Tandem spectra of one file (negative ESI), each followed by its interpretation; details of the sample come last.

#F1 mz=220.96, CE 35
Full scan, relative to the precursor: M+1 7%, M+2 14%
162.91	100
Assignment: Ion formula probably C8H5Cl2O3-. What was isolated is the M+2 isotope of that ion. RT = 42.7 min

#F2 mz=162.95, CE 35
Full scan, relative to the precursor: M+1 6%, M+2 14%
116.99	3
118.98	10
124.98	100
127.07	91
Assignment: Ion formula probably C6H3Cl2O-. What was isolated is the M+2 isotope of that ion. RT = 42.7 min

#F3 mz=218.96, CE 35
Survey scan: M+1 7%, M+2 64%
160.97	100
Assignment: Ion formula probably C8H5Cl2O3-. RT = 42.7 min

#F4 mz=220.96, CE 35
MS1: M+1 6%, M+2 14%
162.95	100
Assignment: Composition C8H5Cl2O3-; not identified further. What was isolated is the M+2 isotope of that ion. RT = 42.7 min

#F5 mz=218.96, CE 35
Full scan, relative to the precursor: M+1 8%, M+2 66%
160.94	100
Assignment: Ion formula probably C8H5Cl2O3-. RT = 42.8 min

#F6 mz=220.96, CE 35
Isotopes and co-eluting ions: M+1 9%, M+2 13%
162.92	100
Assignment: Ion formula probably C8H5Cl2O3-. What was isolated is the M+2 isotope of that ion. RT = 42.8 min

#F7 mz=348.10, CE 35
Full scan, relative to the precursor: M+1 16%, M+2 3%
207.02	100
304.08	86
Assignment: Ion formula probably C16H18N3O4S-. A better scan would help confirm this. RT = 42.8 min

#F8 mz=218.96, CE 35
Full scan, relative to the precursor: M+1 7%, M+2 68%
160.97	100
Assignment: Ion formula probably C8H5Cl2O3-. RT = 42.8 min

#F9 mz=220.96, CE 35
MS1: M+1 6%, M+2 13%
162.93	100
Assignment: Composition C8H5Cl2O3-; not identified further. What was isolated is the M+2 isotope of that ion. RT = 42.8 min

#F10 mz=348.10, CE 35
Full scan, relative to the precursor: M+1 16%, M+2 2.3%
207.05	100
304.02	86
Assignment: Tentatively Ampicillin, CC1(C)SC2C(NC(=O)C(N)c3ccccc3)C(=O)N2C1C(=O)O or a related isomer (C16H19N3O4S, [M-H]-). A better scan would help confirm this. RT = 42.8 min.
Possible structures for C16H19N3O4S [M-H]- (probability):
Ampicillin, CC1(C)SC2C(NC(=O)C(N)c3ccccc3)C(=O)N2C1C(=O)O: 56%
CC1(C)SC2CN(NC(=O)Cc3ccccc3)C(=O)N2C1C(=O)O: 6%
Penicillin T, CC1(C)SC2C(NC(=O)Cc3ccc(N)cc3)C(=O)N2C1C(=O)O: 6%
cephradine, CC1=C(C(=O)O)N2C(=O)C(NC(=O)C(N)C3=CCC=CC3)C2SC1: 4%
other: 28%

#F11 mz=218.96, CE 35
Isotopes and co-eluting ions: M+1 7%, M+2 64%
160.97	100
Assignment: Composition C8H5Cl2O3-; not identified further. RT = 42.8 min

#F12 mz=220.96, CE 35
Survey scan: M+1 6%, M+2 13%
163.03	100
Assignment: Composition C8H5Cl2O3-; not identified further. What was isolated is the M+2 isotope of that ion. RT = 42.8 min

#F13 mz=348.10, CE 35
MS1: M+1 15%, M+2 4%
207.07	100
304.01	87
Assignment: Ion formula probably C16H18N3O4S-. A better scan would help confirm this. RT = 42.8 min

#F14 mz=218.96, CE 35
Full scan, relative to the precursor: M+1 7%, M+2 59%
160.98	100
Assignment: Ion formula probably C8H5Cl2O3-. RT = 42.8 min

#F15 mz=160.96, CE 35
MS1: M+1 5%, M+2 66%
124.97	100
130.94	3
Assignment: Composition C6H3Cl2O-; not identified further. May be an in-source fragment. RT = 42.8 min

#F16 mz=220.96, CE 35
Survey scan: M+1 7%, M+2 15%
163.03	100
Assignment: Ion formula probably C8H5Cl2O3-. What was isolated is the M+2 isotope of that ion. RT = 42.8 min

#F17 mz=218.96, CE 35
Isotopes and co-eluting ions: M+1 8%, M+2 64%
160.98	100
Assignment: Ion formula probably C8H5Cl2O3-. RT = 42.9 min

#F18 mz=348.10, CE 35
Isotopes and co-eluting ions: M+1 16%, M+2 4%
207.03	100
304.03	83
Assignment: Tentatively Ampicillin, CC1(C)SC2C(NC(=O)C(N)c3ccccc3)C(=O)N2C1C(=O)O or a related isomer (C16H19N3O4S, [M-H]-). A better scan would help confirm this. RT = 42.9 min.
Possible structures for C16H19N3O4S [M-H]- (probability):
Ampicillin, CC1(C)SC2C(NC(=O)C(N)c3ccccc3)C(=O)N2C1C(=O)O: 56%
CC1(C)SC2CN(NC(=O)Cc3ccccc3)C(=O)N2C1C(=O)O: 6%
Penicillin T, CC1(C)SC2C(NC(=O)Cc3ccc(N)cc3)C(=O)N2C1C(=O)O: 6%
cephradine, CC1=C(C(=O)O)N2C(=O)C(NC(=O)C(N)C3=CCC=CC3)C2SC1: 4%
other: 28%

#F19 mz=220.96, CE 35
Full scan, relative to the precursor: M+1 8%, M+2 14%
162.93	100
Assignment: Tentatively 2,4-Dichlorophenoxyacetic acid, O=C(O)COc1ccc(Cl)cc1Cl (C8H6Cl2O3, [M-H]-). Likely class: Benzene and substituted derivatives. What was isolated is the M+2 isotope of that ion. RT = 42.9 min

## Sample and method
Listed for the study as a whole: Jatropha curcas, blank sample
Mass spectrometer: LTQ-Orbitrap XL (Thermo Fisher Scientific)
Sample: organism: Jatropha curcas; tissue: fruit; dev stage: stage 1 (female flower-buds)
Project: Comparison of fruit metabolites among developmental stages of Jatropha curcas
